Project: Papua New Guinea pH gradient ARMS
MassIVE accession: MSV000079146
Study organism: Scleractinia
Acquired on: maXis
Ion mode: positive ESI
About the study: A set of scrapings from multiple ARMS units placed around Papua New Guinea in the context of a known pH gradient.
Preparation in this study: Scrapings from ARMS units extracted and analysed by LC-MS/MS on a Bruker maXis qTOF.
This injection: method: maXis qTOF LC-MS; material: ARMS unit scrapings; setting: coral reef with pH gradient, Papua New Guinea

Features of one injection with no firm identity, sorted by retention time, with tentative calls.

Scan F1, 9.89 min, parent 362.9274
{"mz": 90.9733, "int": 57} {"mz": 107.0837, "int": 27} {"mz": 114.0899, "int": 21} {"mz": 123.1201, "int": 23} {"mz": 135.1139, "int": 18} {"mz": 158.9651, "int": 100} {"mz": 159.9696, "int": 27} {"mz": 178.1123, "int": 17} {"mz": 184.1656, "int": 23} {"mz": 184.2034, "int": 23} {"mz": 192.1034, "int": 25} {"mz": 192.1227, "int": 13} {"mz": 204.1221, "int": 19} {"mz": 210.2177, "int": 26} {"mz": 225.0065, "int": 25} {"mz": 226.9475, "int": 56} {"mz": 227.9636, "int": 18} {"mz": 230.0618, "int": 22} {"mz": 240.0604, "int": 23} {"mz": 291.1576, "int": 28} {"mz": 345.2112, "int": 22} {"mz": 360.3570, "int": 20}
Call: Reads as inorganic or metal-containing ion. This scan alone may not settle the call. (p = 0.76)

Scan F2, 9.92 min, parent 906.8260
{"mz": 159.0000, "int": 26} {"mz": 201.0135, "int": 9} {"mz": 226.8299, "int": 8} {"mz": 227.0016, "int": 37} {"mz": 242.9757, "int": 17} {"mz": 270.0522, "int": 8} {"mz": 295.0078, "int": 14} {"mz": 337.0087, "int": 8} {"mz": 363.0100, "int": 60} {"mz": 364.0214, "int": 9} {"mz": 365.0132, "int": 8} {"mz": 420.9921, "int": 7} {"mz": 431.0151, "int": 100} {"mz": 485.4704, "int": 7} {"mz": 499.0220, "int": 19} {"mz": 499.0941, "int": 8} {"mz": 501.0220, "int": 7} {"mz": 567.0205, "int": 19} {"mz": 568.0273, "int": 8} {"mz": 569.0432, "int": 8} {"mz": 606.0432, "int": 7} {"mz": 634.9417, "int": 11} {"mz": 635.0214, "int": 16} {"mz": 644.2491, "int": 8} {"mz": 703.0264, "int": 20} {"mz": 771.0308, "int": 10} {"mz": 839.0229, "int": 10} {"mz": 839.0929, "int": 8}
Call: Reads as salt cluster ion (C13H13O26Na14+). This scan alone may not settle the call. (p = 0.87)

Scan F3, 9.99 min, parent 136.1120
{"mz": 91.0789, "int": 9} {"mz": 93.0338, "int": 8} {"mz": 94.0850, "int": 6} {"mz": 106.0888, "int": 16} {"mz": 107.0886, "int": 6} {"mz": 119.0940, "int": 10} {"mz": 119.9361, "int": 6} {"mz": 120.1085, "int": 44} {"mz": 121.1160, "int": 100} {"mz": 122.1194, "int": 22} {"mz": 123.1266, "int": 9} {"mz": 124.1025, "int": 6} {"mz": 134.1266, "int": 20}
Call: Ion formula C9H14N+; adduct and structure open. This scan alone may not settle the call. Much of the strong signal is not assigned to this ion.

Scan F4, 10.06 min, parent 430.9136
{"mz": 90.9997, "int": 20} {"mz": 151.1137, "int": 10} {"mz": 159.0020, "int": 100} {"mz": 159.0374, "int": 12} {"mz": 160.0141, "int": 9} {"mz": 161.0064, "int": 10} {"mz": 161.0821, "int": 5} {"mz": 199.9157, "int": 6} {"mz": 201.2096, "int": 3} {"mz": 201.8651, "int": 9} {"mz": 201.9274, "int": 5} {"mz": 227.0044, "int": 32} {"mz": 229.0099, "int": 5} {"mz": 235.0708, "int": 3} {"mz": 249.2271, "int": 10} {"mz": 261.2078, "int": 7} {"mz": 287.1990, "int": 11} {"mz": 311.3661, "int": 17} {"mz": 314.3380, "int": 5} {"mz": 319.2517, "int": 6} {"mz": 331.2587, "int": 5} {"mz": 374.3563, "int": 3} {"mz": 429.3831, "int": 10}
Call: Reads as inorganic or metal-containing ion. This scan alone may not settle the call. (p = 0.58)

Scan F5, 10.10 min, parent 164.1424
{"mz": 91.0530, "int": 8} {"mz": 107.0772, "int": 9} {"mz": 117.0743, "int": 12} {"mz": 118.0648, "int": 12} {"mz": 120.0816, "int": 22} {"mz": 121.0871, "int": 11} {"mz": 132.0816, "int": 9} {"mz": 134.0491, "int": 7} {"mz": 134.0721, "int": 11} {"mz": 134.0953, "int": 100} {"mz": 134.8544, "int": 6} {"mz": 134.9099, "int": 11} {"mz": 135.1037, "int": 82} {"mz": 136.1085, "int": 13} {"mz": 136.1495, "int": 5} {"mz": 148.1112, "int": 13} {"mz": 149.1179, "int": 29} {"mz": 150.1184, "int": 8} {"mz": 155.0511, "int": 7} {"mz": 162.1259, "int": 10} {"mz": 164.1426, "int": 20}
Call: Likely formula C11H17N ([M+H]+, ion C11H18N+). (p = 0.89).
Annotated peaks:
  91.0530 C7H7+
  120.0816 C8H10N+
  134.0953 C9H12N+
  148.1112 C10H14N+
  164.1426 precursor

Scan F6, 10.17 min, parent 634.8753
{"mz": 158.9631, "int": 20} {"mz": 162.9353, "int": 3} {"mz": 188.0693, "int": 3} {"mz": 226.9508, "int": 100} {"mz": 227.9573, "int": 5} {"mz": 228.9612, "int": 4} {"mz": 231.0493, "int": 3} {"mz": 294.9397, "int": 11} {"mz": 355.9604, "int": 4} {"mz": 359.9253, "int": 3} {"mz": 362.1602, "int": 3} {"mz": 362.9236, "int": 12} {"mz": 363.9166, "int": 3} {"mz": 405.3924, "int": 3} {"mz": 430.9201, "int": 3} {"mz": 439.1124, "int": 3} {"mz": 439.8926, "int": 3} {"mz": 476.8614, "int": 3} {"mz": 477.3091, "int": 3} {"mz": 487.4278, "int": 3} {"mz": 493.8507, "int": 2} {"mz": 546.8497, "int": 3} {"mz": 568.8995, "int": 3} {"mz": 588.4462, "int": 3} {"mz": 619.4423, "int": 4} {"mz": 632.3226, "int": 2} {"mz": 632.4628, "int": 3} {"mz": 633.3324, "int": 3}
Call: Reads as inorganic or metal-containing ion. (p = 0.80)

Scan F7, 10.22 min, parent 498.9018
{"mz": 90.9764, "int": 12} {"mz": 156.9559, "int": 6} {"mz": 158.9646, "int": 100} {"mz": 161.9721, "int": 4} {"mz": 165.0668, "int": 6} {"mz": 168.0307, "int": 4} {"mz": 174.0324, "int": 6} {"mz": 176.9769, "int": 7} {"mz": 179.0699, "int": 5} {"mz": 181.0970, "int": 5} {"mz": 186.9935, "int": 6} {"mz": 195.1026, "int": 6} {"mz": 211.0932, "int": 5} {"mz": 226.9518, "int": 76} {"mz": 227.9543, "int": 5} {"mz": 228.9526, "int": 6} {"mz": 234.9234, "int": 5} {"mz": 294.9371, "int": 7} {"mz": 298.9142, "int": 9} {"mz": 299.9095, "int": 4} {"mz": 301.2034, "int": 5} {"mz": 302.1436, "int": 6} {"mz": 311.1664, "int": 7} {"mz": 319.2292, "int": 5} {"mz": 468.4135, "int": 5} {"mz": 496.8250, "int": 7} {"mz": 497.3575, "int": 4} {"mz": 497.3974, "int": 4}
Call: Reads as inorganic or metal-containing ion. (p = 0.80)

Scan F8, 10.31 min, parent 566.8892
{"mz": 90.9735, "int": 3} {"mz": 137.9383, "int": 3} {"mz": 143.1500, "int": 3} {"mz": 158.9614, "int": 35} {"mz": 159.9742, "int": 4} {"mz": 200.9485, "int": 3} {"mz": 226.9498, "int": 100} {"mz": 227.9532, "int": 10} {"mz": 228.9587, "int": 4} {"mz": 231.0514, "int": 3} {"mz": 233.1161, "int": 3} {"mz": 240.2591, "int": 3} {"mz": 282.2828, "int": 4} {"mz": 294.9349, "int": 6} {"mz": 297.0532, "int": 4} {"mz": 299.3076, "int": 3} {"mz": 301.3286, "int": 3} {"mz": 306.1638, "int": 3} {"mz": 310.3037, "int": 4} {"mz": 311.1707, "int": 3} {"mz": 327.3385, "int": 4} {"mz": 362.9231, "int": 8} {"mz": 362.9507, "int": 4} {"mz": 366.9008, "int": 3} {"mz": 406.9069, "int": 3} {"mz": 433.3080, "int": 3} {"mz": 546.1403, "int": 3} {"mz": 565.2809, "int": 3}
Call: Reads as salt cluster ion (C8O8F12Na5+). (p = 0.86)

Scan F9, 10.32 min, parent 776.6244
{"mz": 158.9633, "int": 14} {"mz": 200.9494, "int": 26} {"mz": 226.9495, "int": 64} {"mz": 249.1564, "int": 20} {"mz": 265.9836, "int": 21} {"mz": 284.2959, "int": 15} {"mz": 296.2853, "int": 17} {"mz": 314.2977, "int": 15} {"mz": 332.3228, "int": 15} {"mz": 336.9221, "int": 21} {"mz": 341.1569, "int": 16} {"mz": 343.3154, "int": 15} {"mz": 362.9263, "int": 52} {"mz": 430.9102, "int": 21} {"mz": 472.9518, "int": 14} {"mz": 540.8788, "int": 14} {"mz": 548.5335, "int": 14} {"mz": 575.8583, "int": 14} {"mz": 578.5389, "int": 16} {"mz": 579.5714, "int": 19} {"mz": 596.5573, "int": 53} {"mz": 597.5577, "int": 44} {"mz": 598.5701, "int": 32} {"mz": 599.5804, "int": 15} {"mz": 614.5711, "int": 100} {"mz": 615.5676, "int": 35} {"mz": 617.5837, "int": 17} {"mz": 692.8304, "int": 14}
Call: Tentatively the lipid HexCer 37:0;O4 (C43H85NO10, [M+H]+).

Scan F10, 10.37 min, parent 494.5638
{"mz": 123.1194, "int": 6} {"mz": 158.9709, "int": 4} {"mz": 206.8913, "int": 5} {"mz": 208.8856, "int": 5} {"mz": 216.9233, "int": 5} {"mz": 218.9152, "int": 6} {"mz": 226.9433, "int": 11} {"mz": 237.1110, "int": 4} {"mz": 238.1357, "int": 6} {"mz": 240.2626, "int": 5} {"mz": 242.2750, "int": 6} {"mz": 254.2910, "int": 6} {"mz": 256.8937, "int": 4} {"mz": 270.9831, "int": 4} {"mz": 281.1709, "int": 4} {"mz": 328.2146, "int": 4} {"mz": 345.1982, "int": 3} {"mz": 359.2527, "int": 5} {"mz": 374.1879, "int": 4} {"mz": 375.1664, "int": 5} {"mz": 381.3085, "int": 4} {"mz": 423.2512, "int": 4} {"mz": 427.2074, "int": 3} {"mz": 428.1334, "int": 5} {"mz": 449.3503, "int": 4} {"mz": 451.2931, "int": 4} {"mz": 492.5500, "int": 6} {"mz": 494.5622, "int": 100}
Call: Best ion formula, uncertain: C34H72N+. This scan alone may not settle the call.

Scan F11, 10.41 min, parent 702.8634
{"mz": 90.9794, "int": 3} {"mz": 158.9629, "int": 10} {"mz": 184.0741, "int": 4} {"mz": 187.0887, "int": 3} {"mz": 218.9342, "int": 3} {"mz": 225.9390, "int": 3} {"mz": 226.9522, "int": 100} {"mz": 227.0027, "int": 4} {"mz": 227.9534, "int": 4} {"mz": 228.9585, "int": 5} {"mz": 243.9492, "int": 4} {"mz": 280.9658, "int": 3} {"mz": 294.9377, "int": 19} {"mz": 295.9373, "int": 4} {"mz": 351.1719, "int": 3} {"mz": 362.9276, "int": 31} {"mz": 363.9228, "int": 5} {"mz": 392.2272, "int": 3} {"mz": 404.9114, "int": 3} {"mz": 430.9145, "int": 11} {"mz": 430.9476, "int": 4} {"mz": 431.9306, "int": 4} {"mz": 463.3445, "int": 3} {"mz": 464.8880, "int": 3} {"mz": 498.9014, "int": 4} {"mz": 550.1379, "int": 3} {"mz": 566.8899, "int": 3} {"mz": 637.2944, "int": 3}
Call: Reads as salt cluster ion (C7H14O21P2Na9+). (p = 0.82)

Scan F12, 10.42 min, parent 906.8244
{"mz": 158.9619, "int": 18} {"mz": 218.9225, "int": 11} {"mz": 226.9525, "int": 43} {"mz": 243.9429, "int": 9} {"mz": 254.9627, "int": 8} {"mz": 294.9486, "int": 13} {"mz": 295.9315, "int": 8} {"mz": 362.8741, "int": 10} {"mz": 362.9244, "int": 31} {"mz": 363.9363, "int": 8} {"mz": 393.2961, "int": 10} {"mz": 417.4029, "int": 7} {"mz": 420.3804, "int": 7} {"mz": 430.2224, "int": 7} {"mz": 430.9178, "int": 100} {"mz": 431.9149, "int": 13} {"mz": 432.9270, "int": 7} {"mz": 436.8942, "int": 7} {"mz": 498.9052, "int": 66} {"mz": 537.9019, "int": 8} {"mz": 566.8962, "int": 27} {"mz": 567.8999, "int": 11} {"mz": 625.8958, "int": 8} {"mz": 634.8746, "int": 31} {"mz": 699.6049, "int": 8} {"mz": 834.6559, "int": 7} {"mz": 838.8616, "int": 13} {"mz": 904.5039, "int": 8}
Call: Reads as salt cluster ion (C13H13O26Na14+). This scan alone may not settle the call. (p = 0.88)

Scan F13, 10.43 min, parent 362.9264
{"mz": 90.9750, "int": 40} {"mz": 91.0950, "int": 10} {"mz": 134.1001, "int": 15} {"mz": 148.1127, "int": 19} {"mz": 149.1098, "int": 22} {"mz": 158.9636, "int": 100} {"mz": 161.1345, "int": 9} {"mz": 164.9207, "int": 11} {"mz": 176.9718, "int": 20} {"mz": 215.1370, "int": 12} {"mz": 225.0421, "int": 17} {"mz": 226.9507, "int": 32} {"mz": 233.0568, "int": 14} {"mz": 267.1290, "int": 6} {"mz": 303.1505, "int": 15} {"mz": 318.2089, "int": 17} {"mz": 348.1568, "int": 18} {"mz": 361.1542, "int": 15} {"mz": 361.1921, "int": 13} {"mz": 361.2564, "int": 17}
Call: Reads as inorganic or metal-containing ion. This scan alone may not settle the call. (p = 0.76)

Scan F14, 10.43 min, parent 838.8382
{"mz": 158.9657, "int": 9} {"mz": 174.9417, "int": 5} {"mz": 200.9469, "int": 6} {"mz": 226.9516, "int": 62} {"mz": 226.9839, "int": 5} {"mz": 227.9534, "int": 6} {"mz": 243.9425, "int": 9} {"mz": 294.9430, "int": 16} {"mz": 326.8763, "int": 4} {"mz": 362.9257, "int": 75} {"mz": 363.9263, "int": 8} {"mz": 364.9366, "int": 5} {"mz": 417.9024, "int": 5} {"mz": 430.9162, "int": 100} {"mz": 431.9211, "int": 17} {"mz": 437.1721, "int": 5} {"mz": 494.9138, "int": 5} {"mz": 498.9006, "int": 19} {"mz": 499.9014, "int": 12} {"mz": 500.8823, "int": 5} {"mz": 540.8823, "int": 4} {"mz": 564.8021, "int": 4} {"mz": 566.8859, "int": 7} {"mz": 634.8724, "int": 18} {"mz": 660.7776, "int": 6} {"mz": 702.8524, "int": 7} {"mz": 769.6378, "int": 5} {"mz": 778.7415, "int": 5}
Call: Reads as salt cluster ion (C12H12O24Na13+). (p = 0.71)

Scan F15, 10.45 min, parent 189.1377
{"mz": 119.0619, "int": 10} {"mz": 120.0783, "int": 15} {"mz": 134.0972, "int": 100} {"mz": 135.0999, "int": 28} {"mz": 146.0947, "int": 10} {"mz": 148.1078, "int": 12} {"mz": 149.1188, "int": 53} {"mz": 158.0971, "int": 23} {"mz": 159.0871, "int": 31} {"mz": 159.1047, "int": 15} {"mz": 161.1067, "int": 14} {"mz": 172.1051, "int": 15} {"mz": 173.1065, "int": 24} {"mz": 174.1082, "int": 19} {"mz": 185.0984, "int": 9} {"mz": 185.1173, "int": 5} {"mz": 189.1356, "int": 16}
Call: Likely formula C12H16N2 ([M+H]+, ion C12H17N2+). (p = 0.81).
Chance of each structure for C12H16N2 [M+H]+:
  3-(N-ethyl-3-methylanilino)propanenitrile, CCN(CCC#N)c1cccc(C)c1: 12%
  Ipidacrine, Nc1c2c(nc3c1CCC3)CCCC2: 5%
  not listed: 83%
Annotated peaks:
  134.0972 C9H12N+
  146.0947 C10H12N+
  158.0971 C11H12N+
  161.1067 C10H13N2+
  173.1065 C11H13N2+

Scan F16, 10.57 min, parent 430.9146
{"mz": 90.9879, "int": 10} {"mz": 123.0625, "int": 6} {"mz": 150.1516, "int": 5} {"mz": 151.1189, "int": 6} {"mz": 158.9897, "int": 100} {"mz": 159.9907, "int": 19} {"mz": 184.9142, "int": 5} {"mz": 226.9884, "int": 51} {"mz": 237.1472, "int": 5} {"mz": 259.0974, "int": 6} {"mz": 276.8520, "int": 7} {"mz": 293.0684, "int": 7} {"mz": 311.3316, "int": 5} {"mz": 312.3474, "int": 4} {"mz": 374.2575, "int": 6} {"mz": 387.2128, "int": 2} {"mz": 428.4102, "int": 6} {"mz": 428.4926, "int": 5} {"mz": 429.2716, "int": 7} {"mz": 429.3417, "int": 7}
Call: Reads as inorganic or metal-containing ion. This scan alone may not settle the call. (p = 0.76)

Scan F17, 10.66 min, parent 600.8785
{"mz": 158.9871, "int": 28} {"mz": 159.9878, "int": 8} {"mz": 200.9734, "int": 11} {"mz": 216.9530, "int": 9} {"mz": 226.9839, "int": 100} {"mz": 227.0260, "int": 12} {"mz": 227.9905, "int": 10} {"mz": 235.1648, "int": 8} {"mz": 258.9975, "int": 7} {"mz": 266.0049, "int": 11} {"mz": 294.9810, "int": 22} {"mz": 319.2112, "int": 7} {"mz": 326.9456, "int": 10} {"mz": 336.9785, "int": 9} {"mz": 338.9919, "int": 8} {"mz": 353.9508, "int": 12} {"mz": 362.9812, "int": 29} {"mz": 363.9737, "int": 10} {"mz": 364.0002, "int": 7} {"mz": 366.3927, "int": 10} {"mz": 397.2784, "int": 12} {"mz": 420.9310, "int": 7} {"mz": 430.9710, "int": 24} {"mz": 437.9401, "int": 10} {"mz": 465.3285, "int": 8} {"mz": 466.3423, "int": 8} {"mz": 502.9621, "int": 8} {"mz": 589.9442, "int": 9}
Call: Reads as inorganic or metal-containing ion. This scan alone may not settle the call. (p = 0.77)

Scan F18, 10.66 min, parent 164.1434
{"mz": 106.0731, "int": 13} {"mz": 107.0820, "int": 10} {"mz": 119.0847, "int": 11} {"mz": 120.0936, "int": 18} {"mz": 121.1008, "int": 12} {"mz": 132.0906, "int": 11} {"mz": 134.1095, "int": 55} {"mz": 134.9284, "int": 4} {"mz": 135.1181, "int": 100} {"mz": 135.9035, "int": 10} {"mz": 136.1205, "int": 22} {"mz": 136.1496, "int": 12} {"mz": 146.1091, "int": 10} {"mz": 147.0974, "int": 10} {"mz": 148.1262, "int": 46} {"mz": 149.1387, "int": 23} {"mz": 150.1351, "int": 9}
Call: Best ion formula, uncertain: C11H18N+. (p = 0.87).
Annotated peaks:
  119.0847 C9H11+
  121.1008 C9H13+
  135.1181 C10H15+

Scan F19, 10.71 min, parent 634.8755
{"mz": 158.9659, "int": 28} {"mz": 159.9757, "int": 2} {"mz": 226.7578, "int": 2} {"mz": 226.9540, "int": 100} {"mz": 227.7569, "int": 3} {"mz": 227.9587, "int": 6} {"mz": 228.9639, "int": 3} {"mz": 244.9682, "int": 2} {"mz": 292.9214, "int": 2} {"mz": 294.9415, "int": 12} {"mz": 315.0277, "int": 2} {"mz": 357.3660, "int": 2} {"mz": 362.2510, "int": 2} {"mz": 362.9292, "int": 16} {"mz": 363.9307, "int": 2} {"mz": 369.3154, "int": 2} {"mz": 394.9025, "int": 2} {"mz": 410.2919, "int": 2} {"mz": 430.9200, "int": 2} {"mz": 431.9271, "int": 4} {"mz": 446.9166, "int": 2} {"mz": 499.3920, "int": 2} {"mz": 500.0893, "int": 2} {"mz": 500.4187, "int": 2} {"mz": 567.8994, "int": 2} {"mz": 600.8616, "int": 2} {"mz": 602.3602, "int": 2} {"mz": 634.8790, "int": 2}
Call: Reads as inorganic or metal-containing ion. (p = 0.80)
